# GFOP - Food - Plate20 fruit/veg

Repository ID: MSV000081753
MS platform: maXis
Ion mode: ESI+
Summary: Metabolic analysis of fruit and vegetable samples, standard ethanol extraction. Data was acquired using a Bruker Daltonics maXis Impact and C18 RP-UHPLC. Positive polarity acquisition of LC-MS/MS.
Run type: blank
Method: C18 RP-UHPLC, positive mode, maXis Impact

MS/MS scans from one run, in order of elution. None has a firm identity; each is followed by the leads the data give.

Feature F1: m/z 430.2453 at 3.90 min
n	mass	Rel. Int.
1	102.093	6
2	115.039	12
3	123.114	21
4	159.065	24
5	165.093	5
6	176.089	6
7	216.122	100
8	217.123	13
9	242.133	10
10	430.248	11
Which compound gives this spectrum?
Likely COC(=O)CCC(=O)OCCN1C(C)(C)CC(OC(=O)CCC(=O)OC)CC1(C)C (C21H35NO8, [M+H]+). Class: Carboxylic acids and derivatives.
Peak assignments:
  115.039 C5H7O3+ (piece *C(=O)CCC(=O)OC)
  159.065 C7H11O4+ (piece *CCOC(=O)CCC(=O)OC)
  216.122 C10H18NO4+
  430.248 C21H36NO8+ precursor
Chance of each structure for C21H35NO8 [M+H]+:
  COC(=O)CCC(=O)OCCN1C(C)(C)CC(OC(=O)CCC(=O)OC)CC1(C)C (78%)
  not listed (22%)

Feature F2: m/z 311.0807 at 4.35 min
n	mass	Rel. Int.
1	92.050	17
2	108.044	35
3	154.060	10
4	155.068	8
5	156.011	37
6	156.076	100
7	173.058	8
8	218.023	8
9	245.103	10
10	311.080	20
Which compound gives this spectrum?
Likely Sulfadimethoxine, COc1cc(NS(=O)(=O)c2ccc(N)cc2)nc(OC)n1 (C12H14N4O4S, [M+H]+). Class: Benzene and substituted derivatives.
Peak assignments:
  92.050 C6H6N+ (piece *c1ccc(N)cc1)
  108.044 C6H6NO+
  154.060 C6H8N3O2+ (piece *Nc1cc(OC)nc(OC)n1)
  156.011 C6H6NO2S+ (piece *S(=O)(=O)c1ccc(N)cc1)
  156.076 C6H10N3O2+ (piece *Nc1cc(OC)nc(OC)n1)
  218.023 C6H8N3O4S+ (piece *S(=O)(=O)Nc1cc(OC)nc(OC)n1)
  245.103 C12H13N4O2+ (loss of H2O2S)
  311.080 C12H15N4O4S+ precursor
Chance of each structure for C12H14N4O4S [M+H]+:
  Sulfadimethoxine, COc1cc(NS(=O)(=O)c2ccc(N)cc2)nc(OC)n1 (79%)
  sulphamoprine, COc1cc(OC)nc(NS(=O)(=O)c2ccc(N)cc2)n1 (9%)
  Sulfadoxine, COc1ncnc(NS(=O)(=O)c2ccc(N)cc2)c1OC (5%)
  not listed (7%)

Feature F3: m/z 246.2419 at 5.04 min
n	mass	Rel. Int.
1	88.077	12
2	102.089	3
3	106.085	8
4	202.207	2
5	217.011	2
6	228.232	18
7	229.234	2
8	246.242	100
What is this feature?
The ion is C14H32NO2+. This scan alone may not settle the call.
Peak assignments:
  106.085 C4H12NO2+
  228.232 C14H30NO+ (loss of H2O)
  246.242 C14H32NO2+ precursor
Chance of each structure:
  2-[decyl(2-hydroxyethyl)amino]ethanol, CCCCCCCCCCN(CCO)CCO as [M+H]+ (39%)
  Myristic acid, CCCCCCCCCCCCCC(=O)O as [M+NH4]+ (11%)
  not listed (50%)

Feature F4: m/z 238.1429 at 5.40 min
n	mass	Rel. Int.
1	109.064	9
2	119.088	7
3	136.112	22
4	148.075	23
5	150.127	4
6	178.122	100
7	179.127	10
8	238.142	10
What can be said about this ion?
Ion C13H20NO3+, likely [M+H]+ of C13H19NO3; structure open.
Peak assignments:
  109.064 C7H9O+
  136.112 C9H14N+
  148.075 C9H10NO+ (loss of C4H10O2)
  178.122 C11H16NO+ (loss of C2H4O2)
  238.142 C13H20NO3+ precursor

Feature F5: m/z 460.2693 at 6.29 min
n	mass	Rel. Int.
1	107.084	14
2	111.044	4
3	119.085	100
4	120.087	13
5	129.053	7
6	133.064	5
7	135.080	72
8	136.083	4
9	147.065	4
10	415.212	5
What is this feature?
Ion formula probably C26H38NO6+. This scan alone may not settle the call.
Peak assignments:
  107.084 C8H11+
  119.085 C9H11+
  133.064 C9H9O+
  135.080 C9H11O+
  415.212 C24H31O6+ (loss of C2H7N)

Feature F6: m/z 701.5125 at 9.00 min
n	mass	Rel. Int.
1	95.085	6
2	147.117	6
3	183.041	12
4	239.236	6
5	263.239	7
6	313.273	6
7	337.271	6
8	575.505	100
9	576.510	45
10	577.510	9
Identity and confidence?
Tentatively 1-palmitoyl-2-linoleoyl-glycero-3-phosphoethanol, CCCCCC=CCC=CCCCCCCCC(=O)OC(COC(=O)CCCCCCCCCCCCCCC)COP(=O)(O)OCC or a related isomer (C39H73O8P, [M+H]+). Class: Glycerophospholipids.
Peak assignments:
  95.085 C7H11+
  147.117 C11H15+
  183.041 C5H12O5P+
  239.236 C16H31O+
  313.273 C19H37O3+
  575.505 C37H67O4+
Chance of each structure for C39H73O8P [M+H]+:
  1-palmitoyl-2-linoleoyl-glycero-3-phosphoethanol, CCCCCC=CCC=CCCCCCCCC(=O)OC(COC(=O)CCCCCCCCCCCCCCC)COP(=O)(O)OCC (56%)
  CCCCCC=CCC=CCCCCCCCC(=O)OCC(COP(=O)(O)OCC)OC(=O)CCCCCCCCCCCCCCC (13%)
  CCCCCC=CCC=CCCCCCCCC(=O)OC(COC(=O)C(C)CCCCCCCCCCCCC)COP(=O)(O)OCC (3%)
  not listed (28%)

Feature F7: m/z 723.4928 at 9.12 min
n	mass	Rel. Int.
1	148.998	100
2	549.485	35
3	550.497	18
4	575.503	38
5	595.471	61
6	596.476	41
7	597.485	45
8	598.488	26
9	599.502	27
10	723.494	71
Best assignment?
Ion formula probably C39H73NaO8P+.
Peak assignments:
  148.998 C2H7NaO4P+
  599.502 C37H68NaO4+
  723.494 C39H73NaO8P+ precursor
Chance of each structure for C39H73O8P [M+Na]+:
  1-palmitoyl-2-linoleoyl-glycero-3-phosphoethanol, CCCCCC=CCC=CCCCCCCCC(=O)OC(COC(=O)CCCCCCCCCCCCCCC)COP(=O)(O)OCC (27%)
  CCCCCC=CCC=CCCCCCCCC(=O)OCC(COP(=O)(O)OCC)OC(=O)CCCCCCCCCCCCCCC (8%)
  CCCCCC=CCC=CCCCCCCCC(=O)OC(COC(=O)C(C)CCCCCCCCCCCCC)COP(=O)(O)OCC (4%)
  CCCCCC=CCC=CCCCCCCCCCC(=O)OC(COC(=O)CCCCCCCCCCCCC)COP(=O)(O)OCC (3%)
  not listed (58%)

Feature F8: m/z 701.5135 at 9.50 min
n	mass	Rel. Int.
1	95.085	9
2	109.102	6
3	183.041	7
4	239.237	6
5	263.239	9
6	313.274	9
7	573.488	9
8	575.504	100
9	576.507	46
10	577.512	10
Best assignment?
Tentatively 1-palmitoyl-2-linoleoyl-glycero-3-phosphoethanol, CCCCCC=CCC=CCCCCCCCC(=O)OC(COC(=O)CCCCCCCCCCCCCCC)COP(=O)(O)OCC or a related isomer (C39H73O8P, [M+H]+).
Peak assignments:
  95.085 C7H11+
  109.102 C8H13+
  183.041 C5H12O5P+
  239.237 C16H31O+
  263.239 C18H31O+
  313.274 C19H37O3+
  573.488 C37H65O4+
  575.504 C37H67O4+
Chance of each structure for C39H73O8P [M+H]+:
  1-palmitoyl-2-linoleoyl-glycero-3-phosphoethanol, CCCCCC=CCC=CCCCCCCCC(=O)OC(COC(=O)CCCCCCCCCCCCCCC)COP(=O)(O)OCC (56%)
  CCCCCC=CCC=CCCCCCCCC(=O)OCC(COP(=O)(O)OCC)OC(=O)CCCCCCCCCCCCCCC (13%)
  CCCCCC=CCC=CCCCCCCCC(=O)OC(COC(=O)C(C)CCCCCCCCCCCCC)COP(=O)(O)OCC (3%)
  not listed (28%)

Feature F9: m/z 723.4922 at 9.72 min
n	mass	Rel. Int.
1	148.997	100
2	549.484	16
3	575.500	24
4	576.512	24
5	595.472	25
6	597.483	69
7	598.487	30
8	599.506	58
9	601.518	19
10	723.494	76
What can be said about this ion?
Ion C41H72O8P+, likely [M+H]+ of C41H71O8P; structure open. This scan alone may not settle the call.
Peak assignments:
  549.484 C35H65O4+
  575.500 C37H67O4+
  576.512 C37H68O4+•
  599.506 C39H67O4+
  601.518 C39H69O4+
  723.494 C41H72O8P+ precursor
Chance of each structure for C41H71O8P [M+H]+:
  CCC=CCC=CCC=CCCCCCCCC(=O)OC(COC(=O)CCCCCCCC=CCC=CCCCCC)COP(=O)(O)OCC (30%)
  not listed (70%)

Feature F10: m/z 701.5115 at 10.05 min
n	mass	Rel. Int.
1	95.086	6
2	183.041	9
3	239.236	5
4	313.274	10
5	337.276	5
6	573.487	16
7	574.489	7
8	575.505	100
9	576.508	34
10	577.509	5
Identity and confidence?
Tentatively 1-palmitoyl-2-linoleoyl-glycero-3-phosphoethanol, CCCCCC=CCC=CCCCCCCCC(=O)OC(COC(=O)CCCCCCCCCCCCCCC)COP(=O)(O)OCC or a related isomer (C39H73O8P, [M+H]+). Class: Glycerophospholipids.
Peak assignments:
  95.086 C7H11+
  183.041 C5H12O5P+
  239.236 C16H31O+
  313.274 C19H37O3+
  337.276 C21H37O3+
  573.487 C37H65O4+
  575.505 C37H67O4+
Chance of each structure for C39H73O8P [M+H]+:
  1-palmitoyl-2-linoleoyl-glycero-3-phosphoethanol, CCCCCC=CCC=CCCCCCCCC(=O)OC(COC(=O)CCCCCCCCCCCCCCC)COP(=O)(O)OCC (56%)
  CCCCCC=CCC=CCCCCCCCC(=O)OCC(COP(=O)(O)OCC)OC(=O)CCCCCCCCCCCCCCC (13%)
  CCCCCC=CCC=CCCCCCCCC(=O)OC(COC(=O)C(C)CCCCCCCCCCCCC)COP(=O)(O)OCC (3%)
  not listed (28%)

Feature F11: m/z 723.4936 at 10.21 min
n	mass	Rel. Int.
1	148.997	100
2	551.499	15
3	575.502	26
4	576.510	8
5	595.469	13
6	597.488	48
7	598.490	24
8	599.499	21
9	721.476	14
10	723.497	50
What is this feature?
Tentatively CCCCCC=CCC=CCCCCCCCC(=O)OCC(COP(=O)(O)OCC)OC(=O)CCCCCCCCCCCCCCC or a related isomer (C39H73O8P, [M+Na]+).
Peak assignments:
  148.997 C2H7NaO4P+
  599.499 C37H68NaO4+
  723.497 C39H73NaO8P+ precursor
Chance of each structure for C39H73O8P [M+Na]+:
  1-palmitoyl-2-linoleoyl-glycero-3-phosphoethanol, CCCCCC=CCC=CCCCCCCCC(=O)OC(COC(=O)CCCCCCCCCCCCCCC)COP(=O)(O)OCC (30%)
  CCCCCC=CCC=CCCCCCCCC(=O)OCC(COP(=O)(O)OCC)OC(=O)CCCCCCCCCCCCCCC (20%)
  CCCCCC=CCC=CCCCCCCCC(=O)OC(COC(=O)C(C)CCCCCCCCCCCCC)COP(=O)(O)OCC (4%)
  not listed (46%)

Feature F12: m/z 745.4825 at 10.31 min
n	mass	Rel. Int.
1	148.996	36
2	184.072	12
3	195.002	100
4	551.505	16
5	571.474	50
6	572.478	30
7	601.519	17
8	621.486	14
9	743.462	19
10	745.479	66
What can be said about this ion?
Ion C41H71NaO8P+, likely [M+Na]+ of C41H71O8P; structure open. This scan alone may not settle the call.
Peak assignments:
  184.072 C9H12O4+•
  195.002 C3H9NaO6P+
  571.474 C37H63O4+
  621.486 C39H66NaO4+
  745.479 C41H71NaO8P+ precursor
Chance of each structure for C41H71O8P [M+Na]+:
  CCC=CCC=CCC=CCCCCCCCC(=O)OC(COC(=O)CCCCCCCC=CCC=CCCCCC)COP(=O)(O)OCC (30%)
  not listed (70%)

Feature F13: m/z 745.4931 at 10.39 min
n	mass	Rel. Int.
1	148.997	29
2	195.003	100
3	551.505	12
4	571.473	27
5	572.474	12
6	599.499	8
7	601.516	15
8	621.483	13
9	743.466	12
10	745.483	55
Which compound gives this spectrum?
No formula scored well. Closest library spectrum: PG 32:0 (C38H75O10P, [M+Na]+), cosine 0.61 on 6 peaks; too weak to name it.

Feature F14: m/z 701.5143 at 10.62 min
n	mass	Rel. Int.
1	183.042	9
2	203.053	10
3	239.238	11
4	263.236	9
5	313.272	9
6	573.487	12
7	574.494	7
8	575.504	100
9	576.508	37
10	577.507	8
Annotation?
Tentatively 1-palmitoyl-2-linoleoyl-glycero-3-phosphoethanol, CCCCCC=CCC=CCCCCCCCC(=O)OC(COC(=O)CCCCCCCCCCCCCCC)COP(=O)(O)OCC or a related isomer (C39H73O8P, [M+H]+).
Peak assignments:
  183.042 C5H12O5P+
  239.238 C16H31O+
  263.236 C18H31O+
  313.272 C19H37O3+
  573.487 C37H65O4+
  575.504 C37H67O4+
Chance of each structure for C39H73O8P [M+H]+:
  1-palmitoyl-2-linoleoyl-glycero-3-phosphoethanol, CCCCCC=CCC=CCCCCCCCC(=O)OC(COC(=O)CCCCCCCCCCCCCCC)COP(=O)(O)OCC (55%)
  CCCCCC=CCC=CCCCCCCCC(=O)OCC(COP(=O)(O)OCC)OC(=O)CCCCCCCCCCCCCCC (13%)
  CCCCCC=CCC=CCCCCCCCC(=O)OC(COC(=O)C(C)CCCCCCCCCCCCC)COP(=O)(O)OCC (3%)
  not listed (29%)

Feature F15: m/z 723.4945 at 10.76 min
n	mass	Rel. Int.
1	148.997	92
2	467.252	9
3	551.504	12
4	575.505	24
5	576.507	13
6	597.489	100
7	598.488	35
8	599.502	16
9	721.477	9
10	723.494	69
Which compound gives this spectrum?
Tentatively CCCCCC=CCC=CCCCCCCCC(=O)OCC(COP(=O)(O)OCC)OC(=O)CCCCCCCCCCCCCCC or a related isomer (C39H73O8P, [M+Na]+). Class: Glycerophospholipids.
Peak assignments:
  148.997 C2H7NaO4P+
  467.252 C23H41NaO6P+
  599.502 C37H68NaO4+
  723.494 C39H73NaO8P+ precursor
Chance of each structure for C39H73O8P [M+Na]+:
  1-palmitoyl-2-linoleoyl-glycero-3-phosphoethanol, CCCCCC=CCC=CCCCCCCCC(=O)OC(COC(=O)CCCCCCCCCCCCCCC)COP(=O)(O)OCC (30%)
  CCCCCC=CCC=CCCCCCCCC(=O)OCC(COP(=O)(O)OCC)OC(=O)CCCCCCCCCCCCCCC (20%)
  CCCCCC=CCC=CCCCCCCCC(=O)OC(COC(=O)C(C)CCCCCCCCCCCCC)COP(=O)(O)OCC (4%)
  not listed (46%)
